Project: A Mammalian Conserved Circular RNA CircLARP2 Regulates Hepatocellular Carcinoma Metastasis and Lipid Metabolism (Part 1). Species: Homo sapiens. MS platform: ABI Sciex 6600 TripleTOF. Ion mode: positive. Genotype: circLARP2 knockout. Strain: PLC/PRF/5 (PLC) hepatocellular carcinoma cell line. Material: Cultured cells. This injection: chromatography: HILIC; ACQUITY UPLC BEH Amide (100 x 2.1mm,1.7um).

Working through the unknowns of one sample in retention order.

Spectrum(title="S1", parent_mz=663.4523, charge="1+", collision_energy=25, rt_seconds=711, msms={495.2651: (999, "C30H40O4P+ loss of C12H24"), 551.3275: (798, "C34H48O4P+ loss of C8H16"), 607.3900: (473, "C38H56O4P+ loss of C4H8"), 307.2989: (313, "C21H39O+"), 439.2024: (195, "C26H32O4P+"), 95.0858: (137, "C7H11+"), 81.0703: (134, "C6H9+"), 663.4510: (127, "C42H64O4P+ (precursor)"), 121.1012: (106, "C9H13+"), 93.0702: (92, "C7H9+"), 107.0857: (76, "C8H11+"), 109.1013: (75, "C8H13+"), 79.0546: (72, "C6H7+"), 135.1169: (72, "C10H15+"), 83.0860: (68, "C6H11+"), 97.0651: (68, "C6H9O+"), 97.1015: (63, "C7H13+"), 91.0546: (51, "C7H7+"), 131.0855: (41, "C10H11+"), 117.0698: 38, 119.0856: 36, 123.1166: 34, 133.1010: 33, 105.0701: 31, 111.1170: 30, 149.1322: 30, 145.1011: 29, 171.1165: 24})
[M+H]+ of C42H63O4P; probably Tris(2,4-di-tert-butylphenyl)phosphate, CC(C)(C)c1ccc(OP(=O)(Oc2ccc(C(C)(C)C)cc2C(C)(C)C)Oc2ccc(C(C)(C)C)cc2C(C)(C)C)c(C(C)(C)C)c1 or a near isomer.
Structure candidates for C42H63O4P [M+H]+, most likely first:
- Tris(2,4-di-tert-butylphenyl)phosphate, CC(C)(C)c1ccc(OP(=O)(Oc2ccc(C(C)(C)C)cc2C(C)(C)C)Oc2ccc(C(C)(C)C)cc2C(C)(C)C)c(C(C)(C)C)c1: 0.47
- tris(3,5-ditert-butylphenyl) phosphate, CC(C)(C)c1cc(OP(=O)(Oc2cc(C(C)(C)C)cc(C(C)(C)C)c2)Oc2cc(C(C)(C)C)cc(C(C)(C)C)c2)cc(C(C)(C)C)c1: 0.04
- not listed: 0.49

Spectrum(title="S2", parent_mz=822.5969, charge="1+", collision_energy=25, rt_seconds=712, msms={184.0729: (999, "C5H15NO4P+"), 681.5807: 95, 86.0968: 37, 125.0000: 15})
Best ion formula, uncertain: C47H85NO8P+. Likely class: Glycerophospholipids. The spectrum may be mixed.

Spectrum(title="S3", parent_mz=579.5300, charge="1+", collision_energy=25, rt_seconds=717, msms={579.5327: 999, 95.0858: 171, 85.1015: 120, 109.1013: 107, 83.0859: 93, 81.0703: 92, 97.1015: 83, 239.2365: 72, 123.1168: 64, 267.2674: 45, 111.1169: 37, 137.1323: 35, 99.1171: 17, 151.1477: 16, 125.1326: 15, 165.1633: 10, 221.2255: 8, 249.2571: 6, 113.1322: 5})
By mass alone: 137.1323 C10H17+, 125.1326 C9H17+, 123.1168 C9H15+, 111.1169 C8H15+, 109.1013 C8H13+, 99.1171 C7H15+, 97.1015 C7H13+, 95.0858 C7H11+, 85.1015 C6H13+, 83.0859 C6H11+, 81.0703 C6H9+.

Spectrum(title="S4", parent_mz=824.6109, charge="1+", collision_energy=25, rt_seconds=719, msms={184.0729: 999, 86.0968: (44, "C5H12N+"), 146.9815: (40, "C2H5NaO4P+"), 641.5469: 36, 765.5387: 29, 185.0766: 22, 124.9997: 17, 619.5651: 13})
Best ion formula, uncertain: C45H88NNaO8P+. This ion alone may not settle the call. The spectrum may be mixed.

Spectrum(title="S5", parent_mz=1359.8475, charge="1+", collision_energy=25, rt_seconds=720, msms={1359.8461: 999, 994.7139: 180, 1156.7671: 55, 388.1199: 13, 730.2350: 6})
C68H124N2NaO23+; most likely C68H124N2O23 as [M+Na]+. No structure assigned.

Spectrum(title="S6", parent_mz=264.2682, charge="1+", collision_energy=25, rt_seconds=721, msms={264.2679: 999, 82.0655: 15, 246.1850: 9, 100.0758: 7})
The ion is C18H34N+. Possibly formed in the source.

Spectrum(title="S7", parent_mz=1319.8537, charge="1+", collision_energy=25, rt_seconds=724, msms={264.2680: (999, "C18H34N+"), 204.0863: (397, "C8H14NO5+"), 630.6170: 381, 612.6062: 200, 126.0548: (176, "C6H8NO2+"), 954.7223: 142, 186.0756: (141, "C8H12NO4+"), 1319.8525: (133, "C68H123N2O22+ (precursor)"), 282.2787: (109, "C18H36NO+"), 1116.7743: 87, 614.6220: 79, 792.6688: 77, 252.2680: (72, "C17H34N+"), 138.0547: (64, "C7H8NO2+"), 144.0653: (49, "C6H10NO3+"), 168.0651: (43, "C8H10NO3+"), 366.1392: 34, 600.6072: 30, 84.0448: 30, 366.3714: 16, 266.2839: 12, 247.2416: 12, 127.0386: 12, 408.3827: 11})
[M+H-H2O]+ of C68H124N2O23; a weak lead is GA1 d18:1/24:1, CCCCCCCCC=CCCCCCCCCCCCCCC(=O)NC(COC1OC(CO)C(OC2OC(CO)C(OC3OC(CO)C(O)C(OC4OC(CO)C(O)C(O)C4O)C3NC(C)=O)C(O)C2O)C(O)C1O)C(O)C=CCCCCCCCCCCCCC or something close to it. Likely class: Sphingolipids.

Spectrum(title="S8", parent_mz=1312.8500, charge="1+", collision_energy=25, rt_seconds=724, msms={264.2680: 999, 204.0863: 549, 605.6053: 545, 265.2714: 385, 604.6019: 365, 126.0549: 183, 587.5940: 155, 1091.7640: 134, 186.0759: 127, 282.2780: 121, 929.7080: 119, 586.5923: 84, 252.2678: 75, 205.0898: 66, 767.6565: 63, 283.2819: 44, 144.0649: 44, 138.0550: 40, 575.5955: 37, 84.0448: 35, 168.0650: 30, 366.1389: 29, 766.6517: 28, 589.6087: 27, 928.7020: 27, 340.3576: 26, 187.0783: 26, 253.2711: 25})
[M+H]+ of C66H122N2O23; a weak lead is CCCCCCCCCCCCCC=CC(O)C(COC1OC(CO)C(OC2OC(CO)C(O)C(OC3OC(CO)C(O)C(OC4OC(CO)C(O)C(O)C4O)C3NC(C)=O)C2O)C(O)C1O)NC(=O)CCCCCCCCCCCCCCCCCCCCC or something close to it. What was isolated is the M+1 isotope of that ion.

Spectrum(title="S9", parent_mz=878.6606, charge="1+", collision_energy=25, rt_seconds=725, msms={184.0729: (999, "C5H15NO4P+"), 878.6658: (58, "C51H93NO8P+ (precursor)"), 86.0968: (43, "C5H12N+"), 185.0763: 21, 124.9999: 17, 162.9553: 15, 819.5274: 14, 186.0779: 13, 579.5297: 11})
Best ion formula, uncertain: C51H93NO8P+.

Spectrum(title="S10", parent_mz=632.6322, charge="1+", collision_energy=25, rt_seconds=732, msms={264.2681: (999, "C18H34N+"), 95.0858: (201, "C7H11+"), 282.2785: (173, "C18H36NO+"), 81.0703: (141, "C6H9+"), 109.1013: (121, "C8H13+"), 83.0859: (117, "C6H11+"), 97.1015: (107, "C7H13+"), 252.2683: (104, "C17H34N+"), 121.1012: (79, "C9H13+"), 123.1168: (64, "C9H15+"), 135.1166: (63, "C10H15+"), 614.6221: (51, "C42H80NO+ loss of H2O"), 85.1016: (47, "C6H13+"), 111.1169: (46, "C8H15+"), 96.0891: 38, 107.0856: 36, 93.0701: 34, 149.1321: 29, 110.1046: 28, 137.1321: 25, 122.1044: 25, 82.0737: 24, 368.3882: 23, 98.1049: 23, 84.0894: 20, 79.0546: 20, 265.2725: 20, 124.1203: 19})
Tentatively the lipid Cer 42:1;O2 (C42H83NO3, [M+H-H2O]+). The spectrum may be mixed.

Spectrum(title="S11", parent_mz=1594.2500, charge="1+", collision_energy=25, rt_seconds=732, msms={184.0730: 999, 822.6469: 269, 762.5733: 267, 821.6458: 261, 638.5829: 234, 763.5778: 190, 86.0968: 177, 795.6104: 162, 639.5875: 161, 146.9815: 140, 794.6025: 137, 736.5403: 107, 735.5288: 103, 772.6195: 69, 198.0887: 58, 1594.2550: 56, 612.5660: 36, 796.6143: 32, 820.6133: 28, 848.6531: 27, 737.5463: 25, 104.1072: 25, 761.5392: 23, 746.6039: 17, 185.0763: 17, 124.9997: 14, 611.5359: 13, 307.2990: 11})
Best ion formula, uncertain: C90H176N2NaO14P2+. This ion alone may not settle the call. Some main peaks are unassigned, so the spectrum may be mixed.

Spectrum(title="S12", parent_mz=831.6936, charge="1+", collision_energy=25, rt_seconds=733, msms={184.0729: (999, "C5H15NO4P+"), 185.0764: 42, 86.0968: 33, 186.0777: 27, 124.9998: 15})
Best ion formula, uncertain: C47H96N2O7P+. This ion alone may not settle the call.

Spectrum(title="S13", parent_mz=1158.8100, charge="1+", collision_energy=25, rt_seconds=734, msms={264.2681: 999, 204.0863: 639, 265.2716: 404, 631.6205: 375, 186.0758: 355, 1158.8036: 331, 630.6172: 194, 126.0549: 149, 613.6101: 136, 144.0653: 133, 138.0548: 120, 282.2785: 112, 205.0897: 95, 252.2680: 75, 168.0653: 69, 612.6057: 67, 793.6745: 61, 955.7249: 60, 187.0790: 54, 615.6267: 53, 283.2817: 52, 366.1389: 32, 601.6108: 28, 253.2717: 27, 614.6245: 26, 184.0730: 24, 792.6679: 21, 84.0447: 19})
By mass alone: 168.0653 C8H10NO3+, 144.0653 C6H10NO3+, 138.0548 C7H8NO2+, 126.0549 C6H8NO2+.

Spectrum(title="S14", parent_mz=587.5468, charge="1+", collision_energy=25, rt_seconds=740, msms={587.5469: (999, "C36H72N2NaO2+ (precursor)"), 264.2682: (26, "C18H34N+"), 265.2715: 20})
[M+Na]+ of C36H72N2O2; a weak lead is N-[2-(hexadecanoylamino)ethyl]octadecanamide, CCCCCCCCCCCCCCCCCC(=O)NCCNC(=O)CCCCCCCCCCCCCCC or something close to it. This ion alone may not settle the call.

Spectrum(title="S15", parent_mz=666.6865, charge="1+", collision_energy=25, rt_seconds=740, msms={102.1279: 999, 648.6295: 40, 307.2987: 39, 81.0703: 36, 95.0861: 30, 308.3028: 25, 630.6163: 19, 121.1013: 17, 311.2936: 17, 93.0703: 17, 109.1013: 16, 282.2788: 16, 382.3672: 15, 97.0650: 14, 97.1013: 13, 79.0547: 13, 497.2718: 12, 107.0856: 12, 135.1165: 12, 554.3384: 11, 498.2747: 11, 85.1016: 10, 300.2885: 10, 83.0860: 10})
By mass alone: 102.1279 C6H16N+. Tentative formulas, best first: C42H88N3O2+ 0.12.

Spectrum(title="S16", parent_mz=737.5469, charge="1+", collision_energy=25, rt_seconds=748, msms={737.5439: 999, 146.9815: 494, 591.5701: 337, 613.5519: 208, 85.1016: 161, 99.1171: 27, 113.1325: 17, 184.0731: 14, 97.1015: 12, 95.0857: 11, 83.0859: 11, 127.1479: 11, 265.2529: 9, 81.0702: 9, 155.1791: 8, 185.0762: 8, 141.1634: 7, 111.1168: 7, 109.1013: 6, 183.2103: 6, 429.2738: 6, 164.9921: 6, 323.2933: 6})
By mass alone: 99.1171 C7H15+, 85.1016 C6H13+.

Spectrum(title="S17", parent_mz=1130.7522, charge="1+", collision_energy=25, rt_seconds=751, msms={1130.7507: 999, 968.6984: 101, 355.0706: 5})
[M+Na]+ of C58H109NO18; a weak lead is CCCCCCCCCCC=CC(O)C(COC1OC(CO)C(OC2OC(CO)C(OC3OC(CO)C(O)C(O)C3O)C(O)C2O)C(O)C1O)NC(=O)CCCCCCCCCCCCCCCCCCCCCCCC or something close to it. Likely class: Sphingolipids. This ion alone may not settle the call.

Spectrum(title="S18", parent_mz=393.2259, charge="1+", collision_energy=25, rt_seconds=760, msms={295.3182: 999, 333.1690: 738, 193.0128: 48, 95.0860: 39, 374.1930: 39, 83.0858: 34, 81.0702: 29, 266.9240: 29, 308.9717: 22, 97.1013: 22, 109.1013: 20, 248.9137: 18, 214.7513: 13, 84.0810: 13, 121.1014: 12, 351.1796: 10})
Best ion formula, uncertain: C22H33O6+.

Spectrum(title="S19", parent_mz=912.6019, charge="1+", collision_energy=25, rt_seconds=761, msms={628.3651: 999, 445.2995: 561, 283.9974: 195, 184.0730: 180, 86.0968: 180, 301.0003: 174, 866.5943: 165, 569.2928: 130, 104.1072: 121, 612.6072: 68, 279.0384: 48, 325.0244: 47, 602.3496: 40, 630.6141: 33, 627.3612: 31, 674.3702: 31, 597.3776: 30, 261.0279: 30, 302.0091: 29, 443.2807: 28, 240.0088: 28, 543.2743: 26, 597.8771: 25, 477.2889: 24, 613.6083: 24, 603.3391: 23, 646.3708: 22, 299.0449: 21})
By mass alone: 104.1072 C5H14NO+, 86.0968 C5H12N+.
